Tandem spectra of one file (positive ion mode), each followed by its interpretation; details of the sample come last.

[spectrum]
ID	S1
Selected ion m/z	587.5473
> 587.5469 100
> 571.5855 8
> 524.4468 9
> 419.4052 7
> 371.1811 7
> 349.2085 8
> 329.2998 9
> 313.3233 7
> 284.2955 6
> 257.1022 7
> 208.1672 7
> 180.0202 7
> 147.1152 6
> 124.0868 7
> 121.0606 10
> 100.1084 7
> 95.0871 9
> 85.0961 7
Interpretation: Tentative composition C36H72N2NaO2+. Another ion of the same compound would help confirm this. It comes off at 10.2 min.

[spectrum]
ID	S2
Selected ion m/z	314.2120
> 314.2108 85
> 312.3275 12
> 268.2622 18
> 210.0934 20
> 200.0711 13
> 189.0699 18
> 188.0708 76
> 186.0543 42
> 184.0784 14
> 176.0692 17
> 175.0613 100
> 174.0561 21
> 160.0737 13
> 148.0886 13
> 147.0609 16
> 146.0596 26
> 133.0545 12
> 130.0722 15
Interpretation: C20H28NO2+; most likely C20H27NO2 as [M+H]+. No structure assigned. Class: Quinolines and derivatives. Confidence 0.74. It comes off at 10.3 min.
Peak formulas, by exact mass: 146.0596 C9H8NO+; 174.0561 C10H8NO2+; 176.0692 C10H10NO2+; 186.0543 C11H8NO2+; 188.0708 C11H10NO2+; 200.0711 C12H10NO2+; 314.2108 C20H28NO2+ precursor
Chance of each structure for C20H27NO2 [M+H]+: 1-hydroxy-2-[(Z)-undec-4-enyl]quinolin-4-one, CCCCCCC=CCCCc1cc(=O)c2ccccc2n1O: 0.18; 2-((Z)-undec-4'-enyl)-4-hydroxyquinoline N-oxide, CCCCCCC=CCCCc1cc(O)c2ccccc2[n+]1[O-]: 0.04; 1-methoxy-3-methyl-2-[(E)-non-2-enyl]quinolin-4-one, CCCCCCC=CCc1c(C)c(=O)c2ccccc2n1OC: 0.03; none of these: 0.75

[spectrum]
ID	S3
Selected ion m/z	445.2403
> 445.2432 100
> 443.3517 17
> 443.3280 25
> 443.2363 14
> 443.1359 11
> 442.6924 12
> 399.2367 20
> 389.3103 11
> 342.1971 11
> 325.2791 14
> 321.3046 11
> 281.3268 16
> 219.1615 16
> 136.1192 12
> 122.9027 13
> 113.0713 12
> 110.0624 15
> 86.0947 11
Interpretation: Mass differences fit CH2O2 to 399.2367. Low-mass fragments fit 113.0713 C5H9N2O+. Formula: undetermined. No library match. It comes off at 10.5 min.

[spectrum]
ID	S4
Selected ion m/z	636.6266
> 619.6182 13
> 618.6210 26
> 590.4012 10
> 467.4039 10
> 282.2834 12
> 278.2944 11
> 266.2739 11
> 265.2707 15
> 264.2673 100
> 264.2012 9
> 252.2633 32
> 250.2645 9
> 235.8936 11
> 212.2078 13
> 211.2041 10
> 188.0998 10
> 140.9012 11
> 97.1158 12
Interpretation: Likely the lipid Cer 41:1;O2 (C41H81NO3, [M+H]+). It comes off at 10.7 min.

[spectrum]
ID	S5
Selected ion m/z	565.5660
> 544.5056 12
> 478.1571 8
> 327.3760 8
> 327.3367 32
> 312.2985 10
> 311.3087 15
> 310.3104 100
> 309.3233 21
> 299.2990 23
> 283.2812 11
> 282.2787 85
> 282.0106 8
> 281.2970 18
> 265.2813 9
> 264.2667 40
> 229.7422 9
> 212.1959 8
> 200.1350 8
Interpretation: Tentative composition C36H73N2O2+. Confidence 0.63. It comes off at 10.8 min.
Peak formulas, by exact mass: 264.2667 C18H34N+; 281.2970 C18H37N2+; 282.2787 C18H36NO+; 310.3104 C20H40NO+; 327.3367 C20H43N2O+; 327.3760 C21H47N2+
Chance of each structure for C36H72N2O2 [M+H]+: N-[2-(hexadecanoylamino)ethyl]octadecanamide, CCCCCCCCCCCCCCCCCC(=O)NCCNC(=O)CCCCCCCCCCCCCCC: 0.29; N-[4-(hexadecanoylamino)butyl]hexadecanamide, CCCCCCCCCCCCCCCC(=O)NCCCCNC(=O)CCCCCCCCCCCCCCC: 0.09; none of these: 0.62

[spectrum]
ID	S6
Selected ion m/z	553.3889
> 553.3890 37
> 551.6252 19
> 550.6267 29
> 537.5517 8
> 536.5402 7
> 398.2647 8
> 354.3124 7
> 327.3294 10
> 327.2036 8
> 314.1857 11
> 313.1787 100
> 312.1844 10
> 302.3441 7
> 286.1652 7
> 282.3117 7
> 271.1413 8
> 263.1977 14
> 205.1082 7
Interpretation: Tentatively vitamin e succinate, Cc1c(C)c2c(c(C)c1OC(=O)CCC(=O)O)CCC(C)(CCCC(C)CCCC(C)CCCC(C)C)O2 or a related isomer (C33H54O5, [M+Na]+). A better scan would help confirm this. Confidence 0.53. It comes off at 10.9 min.
Peak formulas, by exact mass: 205.1082 C9H17O5+; 263.1977 C15H28NaO2+; 553.3890 C33H54NaO5+ precursor
Chance of each structure for C33H54O5 [M+Na]+: vitamin e succinate, Cc1c(C)c2c(c(C)c1OC(=O)CCC(=O)O)CCC(C)(CCCC(C)CCCC(C)CCCC(C)C)O2: 0.53; none of these: 0.47

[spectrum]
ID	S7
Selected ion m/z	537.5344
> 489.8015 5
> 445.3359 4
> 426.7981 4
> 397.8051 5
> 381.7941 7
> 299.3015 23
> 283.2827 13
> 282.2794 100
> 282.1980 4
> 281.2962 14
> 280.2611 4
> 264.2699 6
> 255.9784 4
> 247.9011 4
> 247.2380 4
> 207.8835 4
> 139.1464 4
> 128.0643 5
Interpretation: C34H69N2O2+; most likely C34H68N2O2 as [M+H]+. No structure assigned. Class: Fatty Acyls. Confidence 0.75. It comes off at 10.9 min.
Peak formulas, by exact mass: 264.2699 C18H34N+; 281.2962 C18H37N2+; 282.2794 C18H36NO+
Chance of each structure for C34H68N2O2 [M+H]+: N-[2-(hexadecanoylamino)ethyl]hexadecanamide, CCCCCCCCCCCCCCCC(=O)NCCNC(=O)CCCCCCCCCCCCCCC: 0.38; 2-hexyl-N-[2-(2-hexyldecanoylamino)ethyl]decanamide, CCCCCCCCC(CCCCCC)C(=O)NCCNC(=O)C(CCCCCC)CCCCCCCC: 0.04; none of these: 0.58

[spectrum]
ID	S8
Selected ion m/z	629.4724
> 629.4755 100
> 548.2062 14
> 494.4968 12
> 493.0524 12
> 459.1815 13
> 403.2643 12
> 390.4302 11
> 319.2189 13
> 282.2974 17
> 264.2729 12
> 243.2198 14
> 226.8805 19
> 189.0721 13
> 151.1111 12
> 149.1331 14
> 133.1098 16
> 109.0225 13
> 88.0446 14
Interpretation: Tentative composition C37H66NaO6+. A better scan would help confirm this. Some main peaks are unassigned, so the spectrum may be mixed. It comes off at 11.2 min.

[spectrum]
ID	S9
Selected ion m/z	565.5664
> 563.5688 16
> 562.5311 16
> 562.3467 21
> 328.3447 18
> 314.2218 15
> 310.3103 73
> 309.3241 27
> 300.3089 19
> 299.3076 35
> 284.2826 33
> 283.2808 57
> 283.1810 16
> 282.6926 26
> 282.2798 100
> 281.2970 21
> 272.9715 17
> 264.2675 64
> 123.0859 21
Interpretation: Tentative composition C36H73N2O2+. A better scan would help confirm this. Some main peaks are unassigned, so the spectrum may be mixed. It comes off at 11.4 min.

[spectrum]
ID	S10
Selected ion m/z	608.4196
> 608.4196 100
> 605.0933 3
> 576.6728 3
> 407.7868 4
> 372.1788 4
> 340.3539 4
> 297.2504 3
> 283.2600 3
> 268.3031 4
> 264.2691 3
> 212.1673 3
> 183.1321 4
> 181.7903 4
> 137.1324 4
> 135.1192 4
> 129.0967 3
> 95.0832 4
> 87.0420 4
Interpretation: Tentative composition C38H55N3NaO2+. Another ion of the same compound would help confirm this. It comes off at 11.7 min.

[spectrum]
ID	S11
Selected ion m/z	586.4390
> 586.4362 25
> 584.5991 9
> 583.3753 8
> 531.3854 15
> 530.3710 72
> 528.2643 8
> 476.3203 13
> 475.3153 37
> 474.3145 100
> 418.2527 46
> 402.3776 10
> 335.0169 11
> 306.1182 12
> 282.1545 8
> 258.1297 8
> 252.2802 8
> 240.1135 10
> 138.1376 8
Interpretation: Tentative composition C38H56N3O2+. A better scan would help confirm this. Confidence 0.74. It comes off at 11.7 min.
Peak formulas, by exact mass: 240.1135 C14H14N3O+; 258.1297 C19H16N+; 418.2527 C26H32N3O2+; 474.3145 C30H40N3O2+; 530.3710 C34H48N3O2+ (loss of C4H8); 586.4362 C38H56N3O2+ precursor

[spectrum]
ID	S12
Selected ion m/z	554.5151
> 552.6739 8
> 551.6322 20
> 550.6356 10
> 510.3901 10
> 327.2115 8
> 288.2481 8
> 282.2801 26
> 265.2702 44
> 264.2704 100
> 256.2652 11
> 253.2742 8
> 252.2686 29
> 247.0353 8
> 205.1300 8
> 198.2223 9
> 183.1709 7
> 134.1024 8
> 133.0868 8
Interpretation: Likely the lipid Cer 34:1;O3 (C34H67NO4, [M+H]+). Confidence 0.75. It comes off at 11.8 min.
Peak formulas, by exact mass: 198.2223 C13H28N+; 252.2686 C17H34N+; 256.2652 C16H34NO+; 264.2704 C18H34N+; 282.2801 C18H36NO+

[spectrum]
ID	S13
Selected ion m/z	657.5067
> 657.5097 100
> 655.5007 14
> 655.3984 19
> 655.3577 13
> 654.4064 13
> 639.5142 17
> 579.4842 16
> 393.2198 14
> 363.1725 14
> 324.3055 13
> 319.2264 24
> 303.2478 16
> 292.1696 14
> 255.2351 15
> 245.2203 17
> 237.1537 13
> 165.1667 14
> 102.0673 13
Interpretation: Tentative composition C39H70NaO6+. A better scan would help confirm this. Some main peaks are unassigned, so the spectrum may be mixed. It comes off at 11.8 min.

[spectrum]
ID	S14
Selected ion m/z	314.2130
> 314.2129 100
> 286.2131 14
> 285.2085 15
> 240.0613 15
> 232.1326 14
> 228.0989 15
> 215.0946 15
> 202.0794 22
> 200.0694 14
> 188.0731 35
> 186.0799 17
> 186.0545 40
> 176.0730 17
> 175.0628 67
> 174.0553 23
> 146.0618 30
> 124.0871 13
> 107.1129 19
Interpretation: C20H28NO2+; most likely C20H27NO2 as [M+H]+. No structure assigned. It comes off at 11.9 min.

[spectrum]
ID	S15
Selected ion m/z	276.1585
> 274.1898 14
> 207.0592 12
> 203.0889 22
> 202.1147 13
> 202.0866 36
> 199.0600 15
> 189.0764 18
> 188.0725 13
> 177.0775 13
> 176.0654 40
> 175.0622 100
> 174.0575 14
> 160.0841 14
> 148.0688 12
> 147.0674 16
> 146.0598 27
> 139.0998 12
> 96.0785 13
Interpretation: C16H22NO3+; most likely C16H21NO3 as [M+H]+. No structure assigned. It comes off at 12.1 min.

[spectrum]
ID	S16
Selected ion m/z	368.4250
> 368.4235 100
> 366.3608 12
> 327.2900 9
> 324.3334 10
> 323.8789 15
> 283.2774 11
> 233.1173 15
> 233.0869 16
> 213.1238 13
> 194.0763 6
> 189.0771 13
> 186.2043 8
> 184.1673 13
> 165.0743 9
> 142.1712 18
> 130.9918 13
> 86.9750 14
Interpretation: Tentative composition C25H54N+. Some main peaks are unassigned, so the spectrum may be mixed. It comes off at 12.3 min.

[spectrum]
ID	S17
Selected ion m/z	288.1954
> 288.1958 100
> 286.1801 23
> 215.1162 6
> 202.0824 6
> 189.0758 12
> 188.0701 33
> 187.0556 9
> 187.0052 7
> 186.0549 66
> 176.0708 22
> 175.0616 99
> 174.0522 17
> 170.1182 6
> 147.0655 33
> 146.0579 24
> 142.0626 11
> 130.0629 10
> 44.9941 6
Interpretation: Ion formula C18H26NO2+; adduct and structure open. A better scan would help confirm this. It comes off at 12.5 min.

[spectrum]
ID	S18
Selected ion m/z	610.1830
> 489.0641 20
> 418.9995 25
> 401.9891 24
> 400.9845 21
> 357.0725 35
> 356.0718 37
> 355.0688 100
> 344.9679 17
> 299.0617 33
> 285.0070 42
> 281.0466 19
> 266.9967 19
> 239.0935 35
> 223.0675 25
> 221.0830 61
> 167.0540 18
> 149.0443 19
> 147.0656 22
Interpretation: Reads as siloxane background ion. A better scan would help confirm this. Confidence 0.93. It comes off at 12.5 min.

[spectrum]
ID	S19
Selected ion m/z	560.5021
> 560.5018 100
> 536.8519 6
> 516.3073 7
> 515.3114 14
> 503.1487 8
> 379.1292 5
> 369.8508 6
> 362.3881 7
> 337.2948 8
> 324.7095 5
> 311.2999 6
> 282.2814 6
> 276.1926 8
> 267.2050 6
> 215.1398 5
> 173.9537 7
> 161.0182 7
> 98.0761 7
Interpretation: Ion formula C34H67NNaO3+; adduct and structure open. Another ion of the same compound would help confirm this. It comes off at 12.5 min.

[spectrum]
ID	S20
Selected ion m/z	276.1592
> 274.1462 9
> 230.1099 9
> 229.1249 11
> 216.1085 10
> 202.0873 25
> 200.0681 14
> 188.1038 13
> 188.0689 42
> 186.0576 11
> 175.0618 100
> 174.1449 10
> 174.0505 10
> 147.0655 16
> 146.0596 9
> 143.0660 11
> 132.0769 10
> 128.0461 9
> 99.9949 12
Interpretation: C16H22NO3+; most likely C16H21NO3 as [M+H]+. No structure assigned. It comes off at 12.7 min.

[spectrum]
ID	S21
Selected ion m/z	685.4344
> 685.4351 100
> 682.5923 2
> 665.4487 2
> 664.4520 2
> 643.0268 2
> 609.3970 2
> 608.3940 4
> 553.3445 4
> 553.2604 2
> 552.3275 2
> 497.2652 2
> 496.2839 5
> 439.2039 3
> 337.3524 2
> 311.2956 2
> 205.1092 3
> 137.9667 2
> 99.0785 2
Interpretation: Tentative composition C42H63NaO4P+. Another ion of the same compound would help confirm this. It comes off at 12.8 min.

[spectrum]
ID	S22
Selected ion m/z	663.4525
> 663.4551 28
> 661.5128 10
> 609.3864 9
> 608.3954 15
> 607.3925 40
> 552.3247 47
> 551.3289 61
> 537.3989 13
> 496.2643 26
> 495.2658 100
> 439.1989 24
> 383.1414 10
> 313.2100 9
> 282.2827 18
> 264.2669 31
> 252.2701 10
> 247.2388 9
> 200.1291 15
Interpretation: Tentatively Tris(2,4-di-tert-butylphenyl)phosphate, CC(C)(C)c1ccc(OP(=O)(Oc2ccc(C(C)(C)C)cc2C(C)(C)C)Oc2ccc(C(C)(C)C)cc2C(C)(C)C)c(C(C)(C)C)c1 (C42H63O4P, [M+H]+). Class: Organic phosphoric acids and derivatives. Confidence 0.52. It comes off at 12.8 min.
Peak formulas, by exact mass: 383.1414 C22H24O4P+; 495.2658 C30H40O4P+; 551.3289 C34H48O4P+; 607.3925 C38H56O4P+ (loss of C4H8); 663.4551 C42H64O4P+ precursor
Chance of each structure for C42H63O4P [M+H]+: Tris(2,4-di-tert-butylphenyl)phosphate, CC(C)(C)c1ccc(OP(=O)(Oc2ccc(C(C)(C)C)cc2C(C)(C)C)Oc2ccc(C(C)(C)C)cc2C(C)(C)C)c(C(C)(C)C)c1: 0.52; tris(2,6-ditert-butylphenyl) phosphate, CC(C)(C)c1cccc(C(C)(C)C)c1OP(=O)(Oc1c(C(C)(C)C)cccc1C(C)(C)C)Oc1c(C(C)(C)C)cccc1C(C)(C)C: 0.09; tris(2,3-ditert-butylphenyl) phosphate, CC(C)(C)c1cccc(OP(=O)(Oc2cccc(C(C)(C)C)c2C(C)(C)C)Oc2cccc(C(C)(C)C)c2C(C)(C)C)c1C(C)(C)C: 0.03; none of these: 0.36

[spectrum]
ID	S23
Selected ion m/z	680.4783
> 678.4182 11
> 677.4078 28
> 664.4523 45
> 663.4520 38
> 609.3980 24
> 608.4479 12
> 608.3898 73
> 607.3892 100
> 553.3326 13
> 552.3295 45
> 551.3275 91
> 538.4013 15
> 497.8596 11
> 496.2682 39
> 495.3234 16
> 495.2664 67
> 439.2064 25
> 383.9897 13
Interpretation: Tentative composition C42H67NO4P+. Class: Organic phosphoric acids and derivatives. Confidence 0.86. It comes off at 12.8 min.
Peak formulas, by exact mass: 439.2064 C26H32O4P+; 495.2664 C30H40O4P+; 538.4013 C31H57NO4P+; 551.3275 C34H48O4P+; 607.3892 C38H56O4P+ (loss of C4H11N); 608.3898 C37H55NO4P+ (loss of C5H12); 663.4520 C42H64O4P+ (loss of NH3); 664.4523 C41H63NO4P+ (loss of CH4)

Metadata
Organism listed for the study: Homo sapiens
MS platform: maXis
Preparation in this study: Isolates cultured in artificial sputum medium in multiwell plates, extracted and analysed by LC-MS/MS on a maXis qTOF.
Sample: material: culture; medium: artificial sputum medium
Dataset: CF Strains ASM Media
Repository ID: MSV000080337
